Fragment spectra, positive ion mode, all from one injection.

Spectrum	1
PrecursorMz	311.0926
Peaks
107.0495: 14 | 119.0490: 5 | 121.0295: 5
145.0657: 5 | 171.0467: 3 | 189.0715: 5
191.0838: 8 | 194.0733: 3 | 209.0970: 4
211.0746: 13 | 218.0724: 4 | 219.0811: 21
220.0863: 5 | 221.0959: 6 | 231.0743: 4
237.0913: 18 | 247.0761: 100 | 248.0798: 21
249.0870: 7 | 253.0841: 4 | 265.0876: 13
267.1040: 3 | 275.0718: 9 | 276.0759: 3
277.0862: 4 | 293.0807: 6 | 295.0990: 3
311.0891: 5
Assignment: Ion C18H15O5+, likely [M+H]+ of C18H14O5; structure open. RT 210 s.
Peak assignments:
311.0891 precursor
293.0807 C18H13O4+ loss of H2O
275.0718 C18H11O3+ loss of 2 H2O
265.0876 C17H13O3+ loss of CH2O2
247.0761 C17H11O2+ loss of CH2O2 + H2O
237.0913 C16H13O2+ loss of C2H2O3
221.0959 C16H13O+ loss of C2H2O4
219.0811 C16H11O+ loss of C2H4O4
211.0746 C14H11O2+
189.0715 C15H9+
145.0657 C10H9O+
121.0295 C7H5O2+
119.0490 C8H7O+
107.0495 C7H7O+

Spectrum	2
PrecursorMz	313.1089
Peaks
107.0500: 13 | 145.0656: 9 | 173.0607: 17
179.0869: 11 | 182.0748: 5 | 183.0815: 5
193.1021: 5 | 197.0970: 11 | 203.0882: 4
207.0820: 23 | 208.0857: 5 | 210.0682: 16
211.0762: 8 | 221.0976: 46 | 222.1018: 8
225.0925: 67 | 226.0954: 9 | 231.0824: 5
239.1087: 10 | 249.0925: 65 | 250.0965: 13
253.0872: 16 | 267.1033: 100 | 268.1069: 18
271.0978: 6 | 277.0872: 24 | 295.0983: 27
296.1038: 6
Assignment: Ion C18H17O5+, likely [M+H]+ of C18H16O5; structure open. RT 222 s.
Peak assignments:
295.0983 C18H15O4+ loss of H2O
277.0872 C18H13O3+ loss of 2 H2O
271.0978 C16H15O4+ loss of C2H2O
267.1033 C17H15O3+ loss of CH2O2
253.0872 C16H13O3+ loss of C2H4O2
249.0925 C17H13O2+ loss of CH2O2 + H2O
239.1087 C16H15O2+ loss of C2H2O3
231.0824 C17H11O+ loss of CH6O4
225.0925 C15H13O2+ loss of C3H4O3
221.0976 C16H13O+ loss of C2H4O4
211.0762 C14H11O2+
207.0820 C15H11O+
197.0970 C14H13O+
193.1021 C15H13+
183.0815 C13H11O+
179.0869 C14H11+
173.0607 C11H9O2+
145.0656 C10H9O+
107.0500 C7H7O+

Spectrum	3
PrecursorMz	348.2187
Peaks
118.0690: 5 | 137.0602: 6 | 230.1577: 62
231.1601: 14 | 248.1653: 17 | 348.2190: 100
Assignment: Ion formula C20H30NO4+; adduct and structure open. RT 229 s.

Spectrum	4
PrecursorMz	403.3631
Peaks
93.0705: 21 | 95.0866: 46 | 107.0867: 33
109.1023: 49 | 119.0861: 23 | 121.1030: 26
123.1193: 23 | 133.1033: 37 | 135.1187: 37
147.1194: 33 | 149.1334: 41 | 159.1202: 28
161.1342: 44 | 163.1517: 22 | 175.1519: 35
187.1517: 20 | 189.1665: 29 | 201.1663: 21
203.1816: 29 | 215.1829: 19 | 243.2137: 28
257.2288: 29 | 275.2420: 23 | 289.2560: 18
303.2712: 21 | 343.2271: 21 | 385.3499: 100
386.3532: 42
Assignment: Low-mass fragments fit 149.1334 C11H17+, 119.0861 C9H11+, 109.1023 C8H13+, 107.0867 C8H11+, 95.0866 C7H11+, 93.0705 C7H9+. RT 430 s.

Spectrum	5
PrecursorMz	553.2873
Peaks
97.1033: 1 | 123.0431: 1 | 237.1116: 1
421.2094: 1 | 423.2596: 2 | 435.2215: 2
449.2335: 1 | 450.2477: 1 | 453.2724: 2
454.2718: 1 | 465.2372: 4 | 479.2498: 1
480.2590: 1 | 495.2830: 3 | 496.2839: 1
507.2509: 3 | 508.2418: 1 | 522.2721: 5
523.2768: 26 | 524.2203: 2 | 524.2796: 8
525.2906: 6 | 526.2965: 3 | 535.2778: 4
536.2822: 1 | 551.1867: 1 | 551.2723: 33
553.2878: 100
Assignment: Neutral losses: H2O to 535.2778, CO to 525.2906, CH2O to 523.2768. Tentative formulas, best first: C25H45O13+ 0.70. If right, neutral C25H44O13, [M+H]+. If C25H45O13+: fragments: 535.2778 C25H43O12+, 525.2906 C24H45O12+, 523.2768 C24H43O12+, 495.2830 C23H43O11+, 479.2498 C22H39O11+, 465.2372 C21H37O11+, 453.2724 C21H41O10+, 435.2215 C20H35O10+, 423.2596 C20H39O9+. RT 410 s.

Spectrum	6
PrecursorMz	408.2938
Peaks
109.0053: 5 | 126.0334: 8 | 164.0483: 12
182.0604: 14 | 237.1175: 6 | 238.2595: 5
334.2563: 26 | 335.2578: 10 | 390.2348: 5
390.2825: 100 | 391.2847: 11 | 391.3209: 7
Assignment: Neutral losses: H2O to 390.2825. Tentative formulas, best first: C24H42NO2S+ 0.69. If right, neutral C24H41NO2S, [M+H]+. If C24H42NO2S+: main product ions: 390.2825 C24H40NOS+, 334.2563 C21H36NS+. RT 373 s.

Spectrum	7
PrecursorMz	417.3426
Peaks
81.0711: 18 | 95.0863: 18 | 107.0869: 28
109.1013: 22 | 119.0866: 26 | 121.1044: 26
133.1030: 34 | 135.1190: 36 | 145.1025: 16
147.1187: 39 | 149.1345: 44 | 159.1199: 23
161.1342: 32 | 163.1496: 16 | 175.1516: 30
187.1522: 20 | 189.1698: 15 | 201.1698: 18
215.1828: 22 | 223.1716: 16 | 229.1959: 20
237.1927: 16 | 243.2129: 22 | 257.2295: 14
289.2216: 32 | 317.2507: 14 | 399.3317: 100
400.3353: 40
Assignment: Neutral losses: H2O to 399.3317. Low-mass fragments fit 145.1025 C11H13+, 119.0866 C9H11+, 109.1013 C8H13+, 95.0863 C7H11+, 81.0711 C6H9+. RT 415 s.

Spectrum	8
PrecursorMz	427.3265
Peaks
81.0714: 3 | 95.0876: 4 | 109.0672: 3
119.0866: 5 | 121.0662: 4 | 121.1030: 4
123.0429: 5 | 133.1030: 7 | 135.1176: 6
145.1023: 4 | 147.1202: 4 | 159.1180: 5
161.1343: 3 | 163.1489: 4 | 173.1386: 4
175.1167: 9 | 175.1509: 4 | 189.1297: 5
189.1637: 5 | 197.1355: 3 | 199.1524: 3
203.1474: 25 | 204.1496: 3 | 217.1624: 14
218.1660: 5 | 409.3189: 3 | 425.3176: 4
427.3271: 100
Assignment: Low-mass fragments fit 173.1386 C7H17N4O+, 163.1489 C12H19+, 159.1180 C12H15+, 145.1023 C11H13+, 135.1176 C10H15+, 121.0662 C8H9O+, 119.0866 C9H11+. RT 387 s.

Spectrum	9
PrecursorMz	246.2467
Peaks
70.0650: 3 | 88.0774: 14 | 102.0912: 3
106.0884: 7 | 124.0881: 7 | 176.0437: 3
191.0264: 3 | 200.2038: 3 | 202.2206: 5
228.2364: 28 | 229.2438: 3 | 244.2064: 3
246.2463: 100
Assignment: Neutral losses: H2O to 228.2364, C2H6O to 200.2038. RT 274 s.

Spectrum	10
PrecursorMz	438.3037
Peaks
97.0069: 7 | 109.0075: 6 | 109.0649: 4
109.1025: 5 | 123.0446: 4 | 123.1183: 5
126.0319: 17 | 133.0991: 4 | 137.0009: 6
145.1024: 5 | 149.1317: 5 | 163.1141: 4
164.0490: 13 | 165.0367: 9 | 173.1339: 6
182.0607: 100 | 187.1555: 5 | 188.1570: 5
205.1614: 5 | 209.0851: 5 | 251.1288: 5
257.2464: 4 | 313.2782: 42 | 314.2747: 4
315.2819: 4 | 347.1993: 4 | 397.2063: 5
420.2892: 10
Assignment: Low-mass fragments fit 145.1024 C11H13+, 109.1025 C8H13+. RT 384 s.

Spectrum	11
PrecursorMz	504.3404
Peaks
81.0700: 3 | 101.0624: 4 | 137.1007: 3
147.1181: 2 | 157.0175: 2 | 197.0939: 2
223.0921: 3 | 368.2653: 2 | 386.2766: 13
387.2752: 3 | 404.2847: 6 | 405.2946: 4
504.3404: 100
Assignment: Low-mass fragments fit 147.1181 C11H15+, 81.0700 C6H9+. RT 289 s.

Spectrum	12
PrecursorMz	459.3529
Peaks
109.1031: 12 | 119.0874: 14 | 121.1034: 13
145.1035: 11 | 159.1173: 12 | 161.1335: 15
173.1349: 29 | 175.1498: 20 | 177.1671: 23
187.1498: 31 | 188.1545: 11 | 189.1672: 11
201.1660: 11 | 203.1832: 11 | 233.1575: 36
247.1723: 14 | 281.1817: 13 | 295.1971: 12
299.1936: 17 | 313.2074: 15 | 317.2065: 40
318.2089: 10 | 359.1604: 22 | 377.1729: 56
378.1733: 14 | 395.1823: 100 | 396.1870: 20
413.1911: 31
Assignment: Low-mass fragments fit 161.1335 C12H17+, 159.1173 C12H15+. RT 363 s.

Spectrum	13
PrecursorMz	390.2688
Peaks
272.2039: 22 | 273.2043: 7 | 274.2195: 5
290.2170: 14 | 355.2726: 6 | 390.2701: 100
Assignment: Tentative formulas, best first: C20H40NO4S+ 0.62. If right, neutral C20H39NO4S, [M+H]+. If C20H40NO4S+: fragments: 290.2170 C15H32NO2S+, 274.2195 C15H32NOS+, 273.2043 C15H29O4+, 272.2039 C15H30NOS+. RT 270 s.

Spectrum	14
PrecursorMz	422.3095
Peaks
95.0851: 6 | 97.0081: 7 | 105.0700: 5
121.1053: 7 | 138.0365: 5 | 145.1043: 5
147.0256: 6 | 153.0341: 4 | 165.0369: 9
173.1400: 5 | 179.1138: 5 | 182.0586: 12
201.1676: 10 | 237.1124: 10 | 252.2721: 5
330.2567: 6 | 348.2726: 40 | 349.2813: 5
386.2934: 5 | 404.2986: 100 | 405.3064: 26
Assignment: Neutral losses: H2O to 404.2986. Tentative formulas, best first: C21H44NO7+ 0.79; C25H44NO2S+ 0.20. If right, neutral C21H43NO7, [M+H]+. If C21H44NO7+: peaks explained: 404.2986 C21H42NO6+, 386.2934 C21H40NO5+, 348.2726 C18H38NO5+, 105.0700 C8H9+, 95.0851 C7H11+. RT 396 s.

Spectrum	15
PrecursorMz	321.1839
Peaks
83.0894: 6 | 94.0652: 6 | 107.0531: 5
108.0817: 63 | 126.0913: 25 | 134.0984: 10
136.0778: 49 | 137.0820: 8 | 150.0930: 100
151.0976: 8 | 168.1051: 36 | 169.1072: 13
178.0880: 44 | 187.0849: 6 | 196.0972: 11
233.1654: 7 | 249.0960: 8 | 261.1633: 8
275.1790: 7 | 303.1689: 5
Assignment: Tentative composition C17H25N2O4+. A better scan would help confirm this. Some main peaks are unassigned, so the spectrum may be mixed. RT 238 s.

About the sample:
Source: Ceratotherium simum simum
Mass spectrometer: maXis
Preparation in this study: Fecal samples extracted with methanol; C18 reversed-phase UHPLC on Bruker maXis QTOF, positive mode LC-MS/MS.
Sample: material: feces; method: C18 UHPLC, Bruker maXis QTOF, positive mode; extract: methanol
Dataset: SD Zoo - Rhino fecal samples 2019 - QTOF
